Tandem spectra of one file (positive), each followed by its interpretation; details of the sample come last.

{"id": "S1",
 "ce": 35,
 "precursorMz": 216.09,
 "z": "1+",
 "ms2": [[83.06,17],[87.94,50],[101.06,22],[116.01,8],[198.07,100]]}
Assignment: Tentative composition C9H14NO5+. The call may need more than this one scan. RT = 19.3 min

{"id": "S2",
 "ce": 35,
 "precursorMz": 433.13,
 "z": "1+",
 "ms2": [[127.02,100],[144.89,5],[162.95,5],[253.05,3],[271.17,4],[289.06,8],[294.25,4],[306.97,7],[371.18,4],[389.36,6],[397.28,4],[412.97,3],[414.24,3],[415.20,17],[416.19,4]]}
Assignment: Tentative composition C18H25O12+. The call may need more than this one scan. RT = 19.4 min

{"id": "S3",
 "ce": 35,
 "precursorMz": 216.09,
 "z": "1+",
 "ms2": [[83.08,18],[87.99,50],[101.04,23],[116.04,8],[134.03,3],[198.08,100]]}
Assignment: Tentative composition C9H14NO5+. The call may need more than this one scan. RT = 19.4 min

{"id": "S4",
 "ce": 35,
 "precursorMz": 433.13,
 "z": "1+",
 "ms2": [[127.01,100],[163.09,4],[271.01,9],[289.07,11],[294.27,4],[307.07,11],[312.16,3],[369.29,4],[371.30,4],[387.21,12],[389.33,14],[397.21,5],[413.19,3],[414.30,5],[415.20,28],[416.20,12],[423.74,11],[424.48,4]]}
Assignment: Tentative composition C18H25O12+. The call may need more than this one scan. RT = 19.4 min

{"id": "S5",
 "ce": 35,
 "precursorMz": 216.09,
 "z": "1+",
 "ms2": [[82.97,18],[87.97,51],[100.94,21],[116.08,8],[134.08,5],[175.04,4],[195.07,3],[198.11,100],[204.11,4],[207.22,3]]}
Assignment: Tentative composition C9H14NO5+. The call may need more than this one scan. RT = 19.4 min

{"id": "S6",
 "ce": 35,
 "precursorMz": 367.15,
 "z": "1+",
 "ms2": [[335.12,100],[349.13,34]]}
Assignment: Tentative composition C17H23N2O7+. The call may need more than this one scan. RT = 19.5 min

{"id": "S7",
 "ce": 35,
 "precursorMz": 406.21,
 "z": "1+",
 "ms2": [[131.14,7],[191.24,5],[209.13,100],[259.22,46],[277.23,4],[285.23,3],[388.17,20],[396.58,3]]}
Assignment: Tentative composition C18H32NO9+. The call may need more than this one scan. RT = 19.7 min

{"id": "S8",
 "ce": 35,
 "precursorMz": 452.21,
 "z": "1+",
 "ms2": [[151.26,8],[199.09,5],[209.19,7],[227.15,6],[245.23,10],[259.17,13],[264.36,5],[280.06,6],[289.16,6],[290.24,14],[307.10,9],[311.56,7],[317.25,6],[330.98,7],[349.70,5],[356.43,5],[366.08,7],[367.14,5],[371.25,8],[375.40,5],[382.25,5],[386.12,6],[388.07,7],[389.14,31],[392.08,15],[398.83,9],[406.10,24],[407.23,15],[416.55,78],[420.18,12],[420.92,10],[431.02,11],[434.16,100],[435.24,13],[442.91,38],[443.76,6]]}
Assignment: Tentative composition C19H34NO11+. The call may need more than this one scan. RT = 19.7 min

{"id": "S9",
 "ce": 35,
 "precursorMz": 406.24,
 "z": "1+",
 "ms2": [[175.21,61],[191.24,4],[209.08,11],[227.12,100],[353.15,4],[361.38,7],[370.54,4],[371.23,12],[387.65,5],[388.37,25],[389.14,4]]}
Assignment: Tentative composition C19H36NO8+. The call may need more than this one scan. RT = 19.8 min

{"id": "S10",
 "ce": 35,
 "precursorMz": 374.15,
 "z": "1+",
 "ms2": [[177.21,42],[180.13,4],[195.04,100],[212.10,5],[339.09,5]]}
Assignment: Tentative composition C16H24NO9+. The call may need more than this one scan. RT = 19.8 min

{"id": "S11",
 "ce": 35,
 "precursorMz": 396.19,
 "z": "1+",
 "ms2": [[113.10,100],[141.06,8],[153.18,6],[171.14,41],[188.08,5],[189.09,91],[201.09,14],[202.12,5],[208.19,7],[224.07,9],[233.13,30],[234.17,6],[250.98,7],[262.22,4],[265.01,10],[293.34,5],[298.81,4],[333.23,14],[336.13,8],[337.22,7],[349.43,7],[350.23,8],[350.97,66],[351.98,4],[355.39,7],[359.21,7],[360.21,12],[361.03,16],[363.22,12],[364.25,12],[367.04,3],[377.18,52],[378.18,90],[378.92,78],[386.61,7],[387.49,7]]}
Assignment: Tentative composition C16H30NO10+. The call may need more than this one scan. RT = 19.8 min

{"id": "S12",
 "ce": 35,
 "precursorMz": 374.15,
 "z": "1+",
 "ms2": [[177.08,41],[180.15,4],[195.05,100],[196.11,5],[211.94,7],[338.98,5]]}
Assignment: Tentative composition C16H24NO9+. The call may need more than this one scan. RT = 19.9 min

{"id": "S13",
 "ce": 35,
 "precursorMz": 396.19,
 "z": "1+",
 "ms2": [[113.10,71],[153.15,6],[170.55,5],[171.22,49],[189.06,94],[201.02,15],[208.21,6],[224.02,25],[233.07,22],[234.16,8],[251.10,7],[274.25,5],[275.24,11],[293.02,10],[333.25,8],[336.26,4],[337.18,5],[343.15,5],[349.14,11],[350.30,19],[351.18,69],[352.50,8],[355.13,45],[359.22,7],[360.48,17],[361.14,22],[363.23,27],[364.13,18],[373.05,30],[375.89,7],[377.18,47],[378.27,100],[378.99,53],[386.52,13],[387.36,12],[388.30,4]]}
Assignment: Tentative composition C16H30NO10+. The call may need more than this one scan. RT = 19.9 min

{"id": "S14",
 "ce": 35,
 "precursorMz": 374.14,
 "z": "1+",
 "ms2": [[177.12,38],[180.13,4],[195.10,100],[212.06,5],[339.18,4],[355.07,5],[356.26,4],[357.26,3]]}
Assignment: Tentative composition C16H24NO9+. The call may need more than this one scan. RT = 19.9 min

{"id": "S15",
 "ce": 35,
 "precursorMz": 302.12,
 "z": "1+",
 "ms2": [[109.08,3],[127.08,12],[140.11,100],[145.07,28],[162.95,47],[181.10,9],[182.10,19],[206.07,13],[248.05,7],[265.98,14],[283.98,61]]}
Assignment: Tentative composition C13H20NO7+. The call may need more than this one scan. RT = 19.9 min

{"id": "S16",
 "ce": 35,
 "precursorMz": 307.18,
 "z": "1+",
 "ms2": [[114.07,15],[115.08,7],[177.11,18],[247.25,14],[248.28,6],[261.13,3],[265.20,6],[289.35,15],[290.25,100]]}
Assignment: Tentative composition C15H23N4O3+. The call may need more than this one scan. RT = 19.9 min

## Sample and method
Listed for the study as a whole: Medicago truncatula, blank sample
Acquired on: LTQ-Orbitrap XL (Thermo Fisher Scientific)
This injection: cultivar: Jemalong A17; tissue: shoot; organism: Medicago truncatula; treatment: Unlabeled
Study: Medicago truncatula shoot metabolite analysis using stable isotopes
